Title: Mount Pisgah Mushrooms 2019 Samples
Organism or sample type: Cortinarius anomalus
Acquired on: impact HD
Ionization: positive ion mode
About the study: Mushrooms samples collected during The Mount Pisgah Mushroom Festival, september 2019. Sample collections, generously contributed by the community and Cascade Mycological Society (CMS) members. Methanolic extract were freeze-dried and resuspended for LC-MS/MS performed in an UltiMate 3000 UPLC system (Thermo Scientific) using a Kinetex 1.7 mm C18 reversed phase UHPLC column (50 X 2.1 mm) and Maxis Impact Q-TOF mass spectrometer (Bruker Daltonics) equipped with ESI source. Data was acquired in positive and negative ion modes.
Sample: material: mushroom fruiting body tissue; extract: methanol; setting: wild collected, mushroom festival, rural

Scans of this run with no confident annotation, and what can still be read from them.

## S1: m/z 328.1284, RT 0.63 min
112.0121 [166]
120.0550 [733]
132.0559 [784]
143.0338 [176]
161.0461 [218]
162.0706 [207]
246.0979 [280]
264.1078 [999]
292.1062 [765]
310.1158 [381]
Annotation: Precursor loses H2O to 310.1158, 2 H2O to 292.1062. By mass alone: 120.0550 C6H6N3+.

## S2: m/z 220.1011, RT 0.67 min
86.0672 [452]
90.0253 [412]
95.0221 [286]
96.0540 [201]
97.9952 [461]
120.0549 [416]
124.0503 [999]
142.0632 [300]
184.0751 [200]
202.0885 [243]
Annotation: Unassigned.

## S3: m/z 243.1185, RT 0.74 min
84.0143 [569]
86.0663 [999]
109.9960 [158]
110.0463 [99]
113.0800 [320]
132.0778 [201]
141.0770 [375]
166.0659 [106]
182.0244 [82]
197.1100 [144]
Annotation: By mass alone: 141.0770 C5H9N4O+.

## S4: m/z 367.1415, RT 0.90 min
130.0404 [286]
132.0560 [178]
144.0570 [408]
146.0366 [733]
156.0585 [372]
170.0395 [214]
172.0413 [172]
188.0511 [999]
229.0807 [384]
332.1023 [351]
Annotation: Precursor loses H2O + NH3 to 332.1023.

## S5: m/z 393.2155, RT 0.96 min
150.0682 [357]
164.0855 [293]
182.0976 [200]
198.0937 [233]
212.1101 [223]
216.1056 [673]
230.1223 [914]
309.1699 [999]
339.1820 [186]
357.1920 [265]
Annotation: Precursor loses 2 H2O to 357.1920, 3 H2O to 339.1820.

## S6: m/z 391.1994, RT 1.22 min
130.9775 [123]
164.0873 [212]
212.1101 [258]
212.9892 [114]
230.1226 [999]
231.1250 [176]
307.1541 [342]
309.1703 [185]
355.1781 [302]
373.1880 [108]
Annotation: Precursor loses H2O to 373.1880, 2 H2O to 355.1781.

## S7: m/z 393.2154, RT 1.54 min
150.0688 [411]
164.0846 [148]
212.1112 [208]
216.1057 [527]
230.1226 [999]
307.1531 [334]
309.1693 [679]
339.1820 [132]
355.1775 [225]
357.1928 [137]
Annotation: Precursor loses 2 H2O to 357.1928, 3 H2O to 339.1820.

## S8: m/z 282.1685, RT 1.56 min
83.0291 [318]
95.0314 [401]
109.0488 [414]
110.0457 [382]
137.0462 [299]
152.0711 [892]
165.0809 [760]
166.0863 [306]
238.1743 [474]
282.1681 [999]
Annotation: By mass alone: 152.0711 C8H10NO2+, 109.0488 C3H9O4+.

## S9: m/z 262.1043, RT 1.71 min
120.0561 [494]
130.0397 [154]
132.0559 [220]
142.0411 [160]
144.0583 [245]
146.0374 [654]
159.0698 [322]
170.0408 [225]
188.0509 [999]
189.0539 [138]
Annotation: Ion formula probably C10H12N7O2+. This scan alone may not settle the call.

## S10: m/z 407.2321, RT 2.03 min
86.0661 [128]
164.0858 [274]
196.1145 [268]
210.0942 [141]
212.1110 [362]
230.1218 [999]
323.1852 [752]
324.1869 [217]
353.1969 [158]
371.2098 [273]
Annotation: Precursor loses 2 H2O to 371.2098.

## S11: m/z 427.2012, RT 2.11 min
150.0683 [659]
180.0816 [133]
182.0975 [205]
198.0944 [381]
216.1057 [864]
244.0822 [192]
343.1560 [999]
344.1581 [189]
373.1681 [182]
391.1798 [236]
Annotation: Precursor loses 2 H2O to 391.1798, 3 H2O to 373.1681.

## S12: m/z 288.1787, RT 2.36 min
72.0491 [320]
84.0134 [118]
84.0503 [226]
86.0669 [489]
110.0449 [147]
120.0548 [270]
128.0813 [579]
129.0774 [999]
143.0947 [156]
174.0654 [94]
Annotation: By mass alone: 128.0813 C5H10N3O+, 120.0548 C6H6N3+.

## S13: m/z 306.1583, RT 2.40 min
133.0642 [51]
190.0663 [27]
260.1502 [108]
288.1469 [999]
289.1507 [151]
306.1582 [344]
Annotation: Precursor loses H2O to 288.1469. Formula candidates: C12H25N3O4P+ 0.27; C17H21N3NaO+ 0.14.

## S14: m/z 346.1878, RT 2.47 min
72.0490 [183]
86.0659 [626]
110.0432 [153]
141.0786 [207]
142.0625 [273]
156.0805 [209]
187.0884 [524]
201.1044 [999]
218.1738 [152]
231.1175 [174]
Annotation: By mass alone: 156.0805 C11H10N+.

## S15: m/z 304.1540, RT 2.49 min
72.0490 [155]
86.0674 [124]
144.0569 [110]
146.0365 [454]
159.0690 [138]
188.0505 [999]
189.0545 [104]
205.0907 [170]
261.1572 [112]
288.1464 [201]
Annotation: Ion formula probably C17H22NO4+. This spectrum alone may not be enough to confirm it.
Annotated peaks: 144.0569 = C10H8O+• | 146.0365 = C9H6O2+•
